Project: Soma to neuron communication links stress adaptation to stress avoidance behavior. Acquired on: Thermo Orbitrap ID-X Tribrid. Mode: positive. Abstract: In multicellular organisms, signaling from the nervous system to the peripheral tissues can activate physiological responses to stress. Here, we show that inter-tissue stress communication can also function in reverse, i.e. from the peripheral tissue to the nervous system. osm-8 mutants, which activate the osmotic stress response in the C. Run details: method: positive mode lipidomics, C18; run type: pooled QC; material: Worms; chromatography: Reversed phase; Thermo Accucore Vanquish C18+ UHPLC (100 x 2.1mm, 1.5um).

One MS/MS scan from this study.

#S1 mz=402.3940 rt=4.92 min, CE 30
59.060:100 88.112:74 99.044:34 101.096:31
The ion is C24H52NO3+. This scan alone may not settle the call. (p = 0.91).
Annotated peaks: m/z 99.044 C5H7O2+ | m/z 101.096 C6H13O+
